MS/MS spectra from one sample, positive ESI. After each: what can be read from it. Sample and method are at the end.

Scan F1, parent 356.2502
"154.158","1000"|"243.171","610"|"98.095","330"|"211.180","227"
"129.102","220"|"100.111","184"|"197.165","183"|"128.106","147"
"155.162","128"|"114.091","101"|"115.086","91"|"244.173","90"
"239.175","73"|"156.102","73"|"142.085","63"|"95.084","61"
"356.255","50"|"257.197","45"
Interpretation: Best ion formula, uncertain: C18H34N3O4+. Likely class: Carboxylic acids and derivatives. This scan alone may not settle the call. Elutes at 5.7 min.
Fragment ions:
  356.255: C18H34N3O4+ (precursor)
  239.175: C13H23N2O2+ (loss of C5H11NO2)
  211.180: C12H23N2O+ (loss of C6H11NO3)
  197.165: C11H21N2O+ (loss of C7H13NO3)
  156.102: C8H14NO2+
  154.158: C10H20N+
  142.085: C7H12NO2+
  128.106: C7H14NO+
  115.086: C5H11N2O+
  114.091: C6H12NO+
  100.111: C6H14N+
  98.095: C6H12N+
  95.084: C7H11+

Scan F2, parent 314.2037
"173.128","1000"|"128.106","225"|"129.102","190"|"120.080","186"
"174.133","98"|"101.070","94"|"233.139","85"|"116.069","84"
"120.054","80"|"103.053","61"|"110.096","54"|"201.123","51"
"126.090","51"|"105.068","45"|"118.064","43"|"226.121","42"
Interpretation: Best ion formula, uncertain: C15H28N3O4+. This spectrum alone may not be enough to confirm it. Elutes at 5.8 min.
Fragment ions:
  201.123: C9H17N2O3+ (loss of C6H11NO)
  173.128: C8H17N2O2+ (loss of C7H11NO2)
  128.106: C7H14NO+ (loss of C8H14N2O3)
  126.090: C7H12NO+ (loss of C8H16N2O3)
  120.080: C8H10N+ (loss of C7H18N2O4)
  120.054: C6H6N3+ (loss of C9H22O4)
  118.064: C8H8N+ (loss of C7H20N2O4)
  116.069: C5H10NO2+ (loss of C10H18N2O2)
  110.096: C7H12N+
  105.068: C8H9+
  103.053: C8H7+
  101.070: C4H9N2O+

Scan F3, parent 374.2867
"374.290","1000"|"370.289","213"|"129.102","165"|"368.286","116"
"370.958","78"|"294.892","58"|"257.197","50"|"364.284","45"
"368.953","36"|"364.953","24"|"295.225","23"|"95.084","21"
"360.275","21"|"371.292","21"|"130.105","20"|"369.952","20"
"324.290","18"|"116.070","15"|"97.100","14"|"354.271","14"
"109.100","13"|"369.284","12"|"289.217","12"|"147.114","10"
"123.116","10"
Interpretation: Fragments with one fitting formula: 116.070 C5H10NO2+, 97.100 C7H13+. Elutes at 5.9 min.

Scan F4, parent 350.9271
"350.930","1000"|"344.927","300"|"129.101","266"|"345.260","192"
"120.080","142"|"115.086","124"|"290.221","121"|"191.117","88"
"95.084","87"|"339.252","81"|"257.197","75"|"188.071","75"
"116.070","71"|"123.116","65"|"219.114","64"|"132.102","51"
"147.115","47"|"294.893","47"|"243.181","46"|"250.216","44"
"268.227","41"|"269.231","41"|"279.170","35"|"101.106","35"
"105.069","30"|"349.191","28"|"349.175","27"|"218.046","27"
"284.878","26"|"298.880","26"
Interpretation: Fragments with one fitting formula: 116.070 C5H10NO2+, 115.086 C5H11N2O+, 101.106 C5H13N2+. Elutes at 6.0 min.

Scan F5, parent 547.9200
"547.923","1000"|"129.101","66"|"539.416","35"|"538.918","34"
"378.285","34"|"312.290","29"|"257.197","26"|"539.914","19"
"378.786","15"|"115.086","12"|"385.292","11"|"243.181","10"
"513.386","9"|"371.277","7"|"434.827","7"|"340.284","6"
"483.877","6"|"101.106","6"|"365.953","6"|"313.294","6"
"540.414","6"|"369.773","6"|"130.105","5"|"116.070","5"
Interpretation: Fragments with one fitting formula: 116.070 C5H10NO2+, 115.086 C5H11N2O+, 101.106 C5H13N2+. Elutes at 6.0 min.

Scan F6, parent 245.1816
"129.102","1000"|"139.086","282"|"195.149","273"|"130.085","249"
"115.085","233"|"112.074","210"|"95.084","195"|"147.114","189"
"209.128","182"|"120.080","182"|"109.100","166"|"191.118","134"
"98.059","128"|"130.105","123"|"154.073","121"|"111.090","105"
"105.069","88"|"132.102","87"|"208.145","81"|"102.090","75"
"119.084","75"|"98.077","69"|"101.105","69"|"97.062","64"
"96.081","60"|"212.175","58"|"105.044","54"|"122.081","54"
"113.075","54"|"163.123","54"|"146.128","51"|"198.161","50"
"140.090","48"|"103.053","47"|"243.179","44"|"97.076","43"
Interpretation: Ranked ion formulas (unconfirmed): C12H25N2O3+ 0.08. Fragments with one fitting formula: 101.105 C5H13N2+, 96.081 C6H10N+. Elutes at 5.8 min.

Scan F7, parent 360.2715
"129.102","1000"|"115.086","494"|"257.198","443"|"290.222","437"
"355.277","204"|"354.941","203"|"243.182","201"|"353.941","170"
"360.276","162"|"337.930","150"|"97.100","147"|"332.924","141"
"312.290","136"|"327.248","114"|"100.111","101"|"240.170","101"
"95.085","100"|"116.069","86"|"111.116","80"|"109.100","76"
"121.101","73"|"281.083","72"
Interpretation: Fragments with one fitting formula: 121.101 C9H13+, 116.069 C5H10NO2+, 115.086 C5H11N2O+, 111.116 C8H15+, 100.111 C6H14N+, 97.100 C7H13+. Elutes at 6.0 min.

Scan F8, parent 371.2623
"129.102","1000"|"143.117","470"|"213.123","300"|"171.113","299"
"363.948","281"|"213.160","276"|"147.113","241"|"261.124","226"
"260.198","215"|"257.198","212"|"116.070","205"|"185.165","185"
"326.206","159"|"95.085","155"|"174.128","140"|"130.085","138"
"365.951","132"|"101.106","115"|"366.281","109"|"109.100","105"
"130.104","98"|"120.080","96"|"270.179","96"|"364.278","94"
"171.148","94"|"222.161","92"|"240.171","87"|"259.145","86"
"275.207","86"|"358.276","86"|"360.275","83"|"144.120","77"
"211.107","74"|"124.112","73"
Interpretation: Best ion formula, uncertain: C23H35N2O2+. This scan alone may not settle the call. Elutes at 5.8 min.
Fragment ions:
  326.206: C21H28NO2+ (loss of C2H7N)
  275.207: C17H27N2O+ (loss of C6H8O)
  260.198: C17H26NO+ (loss of C6H9NO)
  259.145: C15H19N2O2+ (loss of C8H16)
  257.198: C17H25N2+ (loss of C6H10O2)
  240.171: C17H22N+ (loss of C6H13NO2)
  213.160: C11H21N2O2+ (loss of C12H14)
  185.165: C10H21N2O+ (loss of C13H14O)
  174.128: C12H16N+ (loss of C11H19NO2)
  171.148: C9H19N2O+
  171.113: C8H15N2O2+
  147.113: C6H15N2O2+
  143.117: C7H15N2O+
  130.085: C6H12NO2+
  124.112: C8H14N+
  120.080: C8H10N+
  116.070: C5H10NO2+
  109.100: C8H13+
  101.106: C5H13N2+
  95.085: C7H11+

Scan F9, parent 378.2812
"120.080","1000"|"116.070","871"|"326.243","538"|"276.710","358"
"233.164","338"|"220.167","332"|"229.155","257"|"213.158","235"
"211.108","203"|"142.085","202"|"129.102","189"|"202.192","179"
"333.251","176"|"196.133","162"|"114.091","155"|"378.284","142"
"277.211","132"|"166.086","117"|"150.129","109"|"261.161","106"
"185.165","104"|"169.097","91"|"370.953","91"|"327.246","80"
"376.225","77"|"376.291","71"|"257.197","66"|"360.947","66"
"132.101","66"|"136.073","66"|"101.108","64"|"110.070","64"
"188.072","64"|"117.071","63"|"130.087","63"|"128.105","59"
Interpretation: Ranked ion formulas (unconfirmed): C19H40NO6+ 0.18. Fragments with one fitting formula: 116.070 C5H10NO2+, 101.108 C5H13N2+. Elutes at 5.7 min.

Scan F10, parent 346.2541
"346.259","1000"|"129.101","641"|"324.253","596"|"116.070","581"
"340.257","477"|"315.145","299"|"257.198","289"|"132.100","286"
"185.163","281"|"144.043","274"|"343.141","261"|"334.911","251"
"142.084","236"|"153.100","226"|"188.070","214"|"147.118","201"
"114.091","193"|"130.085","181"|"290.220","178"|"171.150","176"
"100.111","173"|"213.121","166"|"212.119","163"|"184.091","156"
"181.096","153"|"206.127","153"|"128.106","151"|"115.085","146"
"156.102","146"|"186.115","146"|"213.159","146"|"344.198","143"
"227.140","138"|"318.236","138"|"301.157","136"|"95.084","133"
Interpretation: Fragments with one fitting formula: 171.150 C9H19N2O+, 116.070 C5H10NO2+, 115.085 C5H11N2O+, 100.111 C6H14N+. Elutes at 5.8 min.

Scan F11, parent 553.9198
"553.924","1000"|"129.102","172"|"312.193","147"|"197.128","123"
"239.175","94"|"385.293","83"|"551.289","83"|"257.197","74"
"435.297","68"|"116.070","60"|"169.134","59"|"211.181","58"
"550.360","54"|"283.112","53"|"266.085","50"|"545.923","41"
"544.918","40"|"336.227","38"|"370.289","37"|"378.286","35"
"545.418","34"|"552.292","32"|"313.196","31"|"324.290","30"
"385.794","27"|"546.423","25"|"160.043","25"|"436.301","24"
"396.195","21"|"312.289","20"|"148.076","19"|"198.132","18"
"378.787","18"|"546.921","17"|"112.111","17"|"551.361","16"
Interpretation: Fragments with one fitting formula: 116.070 C5H10NO2+, 112.111 C7H14N+. Elutes at 6.0 min.

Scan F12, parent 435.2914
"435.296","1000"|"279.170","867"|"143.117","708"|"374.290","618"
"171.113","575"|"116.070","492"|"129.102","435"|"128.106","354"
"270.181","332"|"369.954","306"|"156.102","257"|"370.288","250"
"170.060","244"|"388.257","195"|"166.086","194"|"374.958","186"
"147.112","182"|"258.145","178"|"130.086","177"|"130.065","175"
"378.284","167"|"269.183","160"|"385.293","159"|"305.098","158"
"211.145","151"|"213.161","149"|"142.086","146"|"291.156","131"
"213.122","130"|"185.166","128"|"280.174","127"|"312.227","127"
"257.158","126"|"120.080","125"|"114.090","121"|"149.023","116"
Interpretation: Fragments with one fitting formula: 116.070 C5H10NO2+. Elutes at 5.9 min.

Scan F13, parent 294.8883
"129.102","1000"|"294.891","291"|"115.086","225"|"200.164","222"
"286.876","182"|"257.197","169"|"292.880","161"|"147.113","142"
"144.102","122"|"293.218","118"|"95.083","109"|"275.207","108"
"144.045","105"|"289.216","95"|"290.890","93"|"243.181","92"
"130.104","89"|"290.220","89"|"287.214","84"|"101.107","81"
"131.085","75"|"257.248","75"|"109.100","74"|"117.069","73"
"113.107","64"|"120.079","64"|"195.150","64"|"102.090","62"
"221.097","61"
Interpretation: Not annotated. Elutes at 6.0 min.

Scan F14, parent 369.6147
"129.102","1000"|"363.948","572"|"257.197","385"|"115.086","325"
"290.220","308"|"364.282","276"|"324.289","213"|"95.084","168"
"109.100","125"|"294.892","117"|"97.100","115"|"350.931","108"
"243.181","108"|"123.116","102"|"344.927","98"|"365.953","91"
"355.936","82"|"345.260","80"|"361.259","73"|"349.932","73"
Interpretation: Fragments with one fitting formula: 115.086 C5H11N2O+, 97.100 C7H13+. Elutes at 5.9 min.

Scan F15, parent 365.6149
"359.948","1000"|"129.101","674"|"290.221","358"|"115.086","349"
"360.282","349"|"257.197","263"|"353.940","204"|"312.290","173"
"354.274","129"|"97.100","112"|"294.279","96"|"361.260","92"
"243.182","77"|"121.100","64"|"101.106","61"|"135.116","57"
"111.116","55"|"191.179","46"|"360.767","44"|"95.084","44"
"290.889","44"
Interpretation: Fragments with one fitting formula: 115.086 C5H11N2O+, 111.116 C8H15+, 101.106 C5H13N2+, 97.100 C7H13+. Elutes at 6.0 min.

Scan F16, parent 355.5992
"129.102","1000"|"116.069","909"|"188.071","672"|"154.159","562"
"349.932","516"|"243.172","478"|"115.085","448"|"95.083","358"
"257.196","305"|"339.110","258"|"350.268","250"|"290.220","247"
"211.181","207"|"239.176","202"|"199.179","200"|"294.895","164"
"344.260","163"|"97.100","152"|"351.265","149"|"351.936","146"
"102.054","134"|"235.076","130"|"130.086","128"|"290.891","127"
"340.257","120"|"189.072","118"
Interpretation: Fragments with one fitting formula: 154.159 C10H20N+, 116.069 C5H10NO2+, 115.085 C5H11N2O+, 102.054 C4H8NO2+, 97.100 C7H13+. Elutes at 6.0 min.

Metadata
Species: Photorhabdus or Xenorhabdus
Acquired on: impact
Preparation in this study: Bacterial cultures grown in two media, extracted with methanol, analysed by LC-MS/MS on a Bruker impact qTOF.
Extract: methanol
Method: Bruker impact qTOF LC-MS/MS
Material: bacterial culture extract
Project: PhotoXeno Thai screen
